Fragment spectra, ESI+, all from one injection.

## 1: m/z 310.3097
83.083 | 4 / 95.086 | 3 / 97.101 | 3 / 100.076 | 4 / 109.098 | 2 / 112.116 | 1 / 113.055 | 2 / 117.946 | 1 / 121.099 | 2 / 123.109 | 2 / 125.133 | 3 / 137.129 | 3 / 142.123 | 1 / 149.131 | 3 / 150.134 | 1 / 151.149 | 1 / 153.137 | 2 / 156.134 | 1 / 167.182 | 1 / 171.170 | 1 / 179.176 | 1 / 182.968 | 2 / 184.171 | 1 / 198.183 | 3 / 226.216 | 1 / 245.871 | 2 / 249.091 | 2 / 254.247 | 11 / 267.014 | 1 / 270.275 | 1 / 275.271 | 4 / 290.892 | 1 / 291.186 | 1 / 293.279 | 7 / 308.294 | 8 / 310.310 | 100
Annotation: A weak lead: FA 20:1 amide, C20H39NO, [M+H]+. Retention time: 465 s.

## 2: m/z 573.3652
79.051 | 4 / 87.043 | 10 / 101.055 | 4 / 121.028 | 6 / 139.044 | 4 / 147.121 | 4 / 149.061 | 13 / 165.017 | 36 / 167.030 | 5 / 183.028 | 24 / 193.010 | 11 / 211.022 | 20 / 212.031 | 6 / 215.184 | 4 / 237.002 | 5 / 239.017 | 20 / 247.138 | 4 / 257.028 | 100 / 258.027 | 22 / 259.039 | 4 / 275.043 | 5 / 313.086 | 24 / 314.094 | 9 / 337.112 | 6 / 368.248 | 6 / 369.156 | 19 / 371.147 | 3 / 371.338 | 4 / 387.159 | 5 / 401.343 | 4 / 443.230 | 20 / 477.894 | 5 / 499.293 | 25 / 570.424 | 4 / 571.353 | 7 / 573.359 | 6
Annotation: C30H53O10+; most likely C30H52O10 as [M+H]+. No structure assigned. Retention time: 473 s.
Assigned peaks: 337.112 C13H21O10+ | 257.028 C10H9O8+ | 239.017 C10H7O7+ | 211.022 C9H7O6+ | 183.028 C8H7O5+ | 165.017 C8H5O4+ | 121.028 C7H5O2+ | 87.043 C4H7O2+

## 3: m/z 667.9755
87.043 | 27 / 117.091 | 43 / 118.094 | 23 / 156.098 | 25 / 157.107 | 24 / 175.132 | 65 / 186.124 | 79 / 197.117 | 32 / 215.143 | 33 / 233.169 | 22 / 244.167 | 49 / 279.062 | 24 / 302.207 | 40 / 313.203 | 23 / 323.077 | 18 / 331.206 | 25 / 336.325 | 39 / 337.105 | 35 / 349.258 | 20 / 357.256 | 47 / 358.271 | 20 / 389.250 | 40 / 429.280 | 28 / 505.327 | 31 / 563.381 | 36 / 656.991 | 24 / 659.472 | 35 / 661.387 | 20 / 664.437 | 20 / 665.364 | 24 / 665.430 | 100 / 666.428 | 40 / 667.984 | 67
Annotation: Low-mass fragments fit 157.107 C6H13N4O+, 117.091 C6H13O2+, 87.043 C4H7O2+. Retention time: 472 s.

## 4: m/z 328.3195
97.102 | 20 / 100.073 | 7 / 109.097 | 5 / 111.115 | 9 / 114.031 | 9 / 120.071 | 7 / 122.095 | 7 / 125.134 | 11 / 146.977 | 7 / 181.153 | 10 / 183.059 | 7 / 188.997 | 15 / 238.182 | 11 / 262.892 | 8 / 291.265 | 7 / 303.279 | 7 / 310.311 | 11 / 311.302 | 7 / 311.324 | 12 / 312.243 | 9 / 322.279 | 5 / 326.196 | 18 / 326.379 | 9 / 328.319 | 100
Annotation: Best ion formula, uncertain: C20H42NO2+. Retention time: 466 s.

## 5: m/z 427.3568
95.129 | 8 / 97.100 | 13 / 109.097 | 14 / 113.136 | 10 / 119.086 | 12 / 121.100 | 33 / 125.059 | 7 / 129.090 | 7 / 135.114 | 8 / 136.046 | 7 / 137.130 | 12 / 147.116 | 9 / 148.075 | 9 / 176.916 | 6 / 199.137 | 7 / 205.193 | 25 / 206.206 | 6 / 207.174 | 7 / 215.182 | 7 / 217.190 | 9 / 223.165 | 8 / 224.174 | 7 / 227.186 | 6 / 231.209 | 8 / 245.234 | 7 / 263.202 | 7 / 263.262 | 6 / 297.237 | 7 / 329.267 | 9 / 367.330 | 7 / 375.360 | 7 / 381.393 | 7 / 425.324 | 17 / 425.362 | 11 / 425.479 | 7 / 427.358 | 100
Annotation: Low-mass fragments fit 147.116 C11H15+, 121.100 C9H13+, 97.100 C7H13+. Retention time: 476 s.

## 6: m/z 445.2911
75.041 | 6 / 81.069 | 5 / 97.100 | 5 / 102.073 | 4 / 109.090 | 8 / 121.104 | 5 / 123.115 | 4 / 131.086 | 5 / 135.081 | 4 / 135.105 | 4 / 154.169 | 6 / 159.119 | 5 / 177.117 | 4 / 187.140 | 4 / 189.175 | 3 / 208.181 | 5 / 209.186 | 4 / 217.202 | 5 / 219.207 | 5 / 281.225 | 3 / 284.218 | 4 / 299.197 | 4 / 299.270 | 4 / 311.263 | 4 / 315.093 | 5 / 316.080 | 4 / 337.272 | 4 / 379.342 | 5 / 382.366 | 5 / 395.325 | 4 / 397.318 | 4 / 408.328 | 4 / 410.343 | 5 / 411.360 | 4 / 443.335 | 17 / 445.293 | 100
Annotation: Low-mass fragments fit 123.115 C9H15+, 97.100 C7H13+, 81.069 C6H9+. Retention time: 469 s.

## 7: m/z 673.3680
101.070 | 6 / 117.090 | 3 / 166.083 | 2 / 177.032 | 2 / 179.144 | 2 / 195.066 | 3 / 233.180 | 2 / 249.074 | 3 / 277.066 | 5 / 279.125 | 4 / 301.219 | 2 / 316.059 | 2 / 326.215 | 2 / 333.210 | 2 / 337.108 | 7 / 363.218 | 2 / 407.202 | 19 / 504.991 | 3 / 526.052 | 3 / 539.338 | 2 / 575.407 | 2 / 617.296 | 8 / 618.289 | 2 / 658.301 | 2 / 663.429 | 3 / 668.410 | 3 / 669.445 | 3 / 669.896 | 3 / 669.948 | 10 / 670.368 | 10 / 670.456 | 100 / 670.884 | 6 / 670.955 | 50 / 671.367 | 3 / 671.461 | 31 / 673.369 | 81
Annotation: Best ion formula, uncertain: C39H54NaO8+. This ion alone may not settle the call. Some main peaks are unassigned, so the spectrum may be mixed. Retention time: 474 s.

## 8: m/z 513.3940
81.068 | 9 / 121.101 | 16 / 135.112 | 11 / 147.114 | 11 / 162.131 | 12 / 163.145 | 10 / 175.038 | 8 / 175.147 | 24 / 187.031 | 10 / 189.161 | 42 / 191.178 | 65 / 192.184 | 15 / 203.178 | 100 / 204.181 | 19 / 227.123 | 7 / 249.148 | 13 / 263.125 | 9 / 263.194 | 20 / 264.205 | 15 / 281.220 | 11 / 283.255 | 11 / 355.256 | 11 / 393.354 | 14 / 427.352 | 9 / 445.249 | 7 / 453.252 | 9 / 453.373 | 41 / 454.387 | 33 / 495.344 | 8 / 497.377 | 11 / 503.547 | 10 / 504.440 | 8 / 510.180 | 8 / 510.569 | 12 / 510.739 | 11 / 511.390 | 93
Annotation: Low-mass fragments fit 135.112 C5H15N2O2+, 121.101 C9H13+. Retention time: 477 s.

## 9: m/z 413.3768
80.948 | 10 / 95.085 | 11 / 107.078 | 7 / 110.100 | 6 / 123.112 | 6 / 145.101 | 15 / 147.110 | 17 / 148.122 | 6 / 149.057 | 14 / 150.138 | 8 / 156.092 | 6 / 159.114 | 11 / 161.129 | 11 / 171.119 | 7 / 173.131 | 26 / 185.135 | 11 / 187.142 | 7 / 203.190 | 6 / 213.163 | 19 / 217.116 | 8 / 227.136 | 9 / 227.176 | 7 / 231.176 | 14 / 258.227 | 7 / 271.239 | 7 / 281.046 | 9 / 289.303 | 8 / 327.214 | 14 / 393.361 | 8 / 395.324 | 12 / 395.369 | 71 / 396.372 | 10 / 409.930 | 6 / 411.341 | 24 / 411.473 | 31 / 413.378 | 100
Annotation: Low-mass fragments fit 173.131 C13H17+, 95.085 C7H11+. Retention time: 471 s.

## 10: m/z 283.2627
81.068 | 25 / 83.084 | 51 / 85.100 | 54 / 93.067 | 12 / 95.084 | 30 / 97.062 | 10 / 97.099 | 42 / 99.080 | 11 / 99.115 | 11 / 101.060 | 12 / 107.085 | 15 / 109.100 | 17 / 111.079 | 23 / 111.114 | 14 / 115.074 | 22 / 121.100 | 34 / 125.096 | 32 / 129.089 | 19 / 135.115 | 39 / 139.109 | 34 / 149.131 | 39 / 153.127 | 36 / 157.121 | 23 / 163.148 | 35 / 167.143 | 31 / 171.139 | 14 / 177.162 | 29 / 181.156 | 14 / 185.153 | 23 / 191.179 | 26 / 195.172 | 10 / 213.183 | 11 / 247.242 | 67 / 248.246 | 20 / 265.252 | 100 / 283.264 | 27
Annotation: Ion formula C18H35O2+; adduct and structure open. This scan alone may not settle the call. Retention time: 460 s.

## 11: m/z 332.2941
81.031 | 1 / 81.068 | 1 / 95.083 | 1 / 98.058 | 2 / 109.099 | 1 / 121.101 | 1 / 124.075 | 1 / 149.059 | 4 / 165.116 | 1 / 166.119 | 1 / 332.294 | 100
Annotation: Low-mass fragments fit 124.075 C7H10NO+, 121.101 C9H13+. Retention time: 464 s.

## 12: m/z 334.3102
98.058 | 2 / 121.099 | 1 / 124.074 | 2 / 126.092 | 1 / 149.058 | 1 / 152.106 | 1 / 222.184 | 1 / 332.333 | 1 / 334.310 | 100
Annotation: Best ion formula, uncertain: C22H40NO+. Retention time: 476 s.

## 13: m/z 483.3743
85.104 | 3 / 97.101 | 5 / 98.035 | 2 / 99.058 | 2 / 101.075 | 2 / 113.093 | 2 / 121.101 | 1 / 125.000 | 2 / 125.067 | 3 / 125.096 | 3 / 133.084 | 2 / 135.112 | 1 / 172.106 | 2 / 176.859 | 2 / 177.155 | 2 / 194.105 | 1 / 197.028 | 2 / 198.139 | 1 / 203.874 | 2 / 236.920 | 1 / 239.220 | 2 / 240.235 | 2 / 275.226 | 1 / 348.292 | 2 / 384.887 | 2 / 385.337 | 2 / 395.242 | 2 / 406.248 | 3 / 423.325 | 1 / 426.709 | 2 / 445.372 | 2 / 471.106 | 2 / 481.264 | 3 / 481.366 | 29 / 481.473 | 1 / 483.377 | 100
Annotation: Low-mass fragments fit 172.106 C7H14N3O2+, 97.101 C7H13+. Retention time: 464 s.

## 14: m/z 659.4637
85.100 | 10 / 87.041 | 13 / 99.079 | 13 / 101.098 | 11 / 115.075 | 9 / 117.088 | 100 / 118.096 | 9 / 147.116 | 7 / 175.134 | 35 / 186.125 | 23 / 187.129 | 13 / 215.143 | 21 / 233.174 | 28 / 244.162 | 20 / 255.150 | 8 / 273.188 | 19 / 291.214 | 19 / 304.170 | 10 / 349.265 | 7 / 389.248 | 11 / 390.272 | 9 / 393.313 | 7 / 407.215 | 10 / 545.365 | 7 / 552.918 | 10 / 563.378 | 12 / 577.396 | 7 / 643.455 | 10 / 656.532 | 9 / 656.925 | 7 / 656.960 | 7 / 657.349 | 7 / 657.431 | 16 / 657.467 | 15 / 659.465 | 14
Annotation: Low-mass fragments fit 147.116 C11H15+, 118.096 C4H12N3O+, 115.075 C6H11O2+, 85.100 C6H13+. Retention time: 469 s.

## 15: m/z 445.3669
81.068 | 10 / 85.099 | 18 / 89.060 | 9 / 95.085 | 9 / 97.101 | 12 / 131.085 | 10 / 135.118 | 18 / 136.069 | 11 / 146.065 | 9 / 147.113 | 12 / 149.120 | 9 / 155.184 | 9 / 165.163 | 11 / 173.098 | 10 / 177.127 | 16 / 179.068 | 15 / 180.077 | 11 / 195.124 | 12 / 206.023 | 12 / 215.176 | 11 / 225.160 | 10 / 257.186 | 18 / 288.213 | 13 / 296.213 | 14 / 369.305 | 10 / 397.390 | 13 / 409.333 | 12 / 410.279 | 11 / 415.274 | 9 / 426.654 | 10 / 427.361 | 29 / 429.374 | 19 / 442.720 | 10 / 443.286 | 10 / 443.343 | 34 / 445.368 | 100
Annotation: Low-mass fragments fit 165.163 C12H21+, 131.085 C10H11+, 95.085 C7H11+. Retention time: 475 s.

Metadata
Organism or sample type: Homo sapiens
MS platform: maXis
Preparation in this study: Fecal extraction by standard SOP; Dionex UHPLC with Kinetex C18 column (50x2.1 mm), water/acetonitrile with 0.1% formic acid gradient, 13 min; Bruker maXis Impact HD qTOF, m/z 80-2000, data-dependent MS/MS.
Material: feces
Title: Danone fermentation study
